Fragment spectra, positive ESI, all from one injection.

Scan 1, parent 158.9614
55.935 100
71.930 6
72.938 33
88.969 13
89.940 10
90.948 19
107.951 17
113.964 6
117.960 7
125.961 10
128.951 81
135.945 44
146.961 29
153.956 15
Reads as inorganic or metal-containing ion. Confidence 0.80. tR 0.8 min.

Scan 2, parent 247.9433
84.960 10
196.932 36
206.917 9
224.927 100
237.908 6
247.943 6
Reads as inorganic or metal-containing ion. Confidence 0.80. tR 0.9 min.

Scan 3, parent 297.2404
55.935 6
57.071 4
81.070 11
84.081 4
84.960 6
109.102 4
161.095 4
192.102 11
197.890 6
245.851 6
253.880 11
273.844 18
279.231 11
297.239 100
Mass differences fit H2O to 279.231. Low-mass fragments fit 84.081 C5H10N+, 81.070 C6H9+, 57.071 C4H9+. Possible markers: 84.081 (lysine or pipecolate immonium). tR 0.8 min.

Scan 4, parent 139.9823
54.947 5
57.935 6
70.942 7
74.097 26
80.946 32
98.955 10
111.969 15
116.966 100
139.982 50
Reads as inorganic or metal-containing ion. Confidence 0.80. tR 0.9 min.

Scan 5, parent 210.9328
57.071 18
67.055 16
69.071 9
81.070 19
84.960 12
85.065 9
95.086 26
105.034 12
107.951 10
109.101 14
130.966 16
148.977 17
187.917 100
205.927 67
Reads as iron adduct ion (FeC7H2NO2Na+). Confidence 0.90. tR 0.9 min.

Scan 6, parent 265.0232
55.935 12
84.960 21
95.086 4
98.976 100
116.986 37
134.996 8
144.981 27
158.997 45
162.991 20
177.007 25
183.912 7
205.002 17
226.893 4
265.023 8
Reads as calcium adduct ion (CaC7H13O8+). Confidence 0.92. tR 0.9 min.

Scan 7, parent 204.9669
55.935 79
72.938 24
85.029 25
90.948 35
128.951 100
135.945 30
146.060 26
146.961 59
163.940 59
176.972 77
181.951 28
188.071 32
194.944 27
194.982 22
Reads as inorganic or metal-containing ion. Confidence 0.80. tR 0.8 min.

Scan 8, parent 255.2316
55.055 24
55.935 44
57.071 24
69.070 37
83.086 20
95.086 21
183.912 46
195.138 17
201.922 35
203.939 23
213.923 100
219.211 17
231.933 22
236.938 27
Ion formula C16H31O2+; adduct and structure open. Much of the strong signal is not assigned to this ion. tR 0.9 min.

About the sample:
Instrument: Q Exactive
Run type: pooled QC
Method: polar C18, positive mode, Q Exactive
Study: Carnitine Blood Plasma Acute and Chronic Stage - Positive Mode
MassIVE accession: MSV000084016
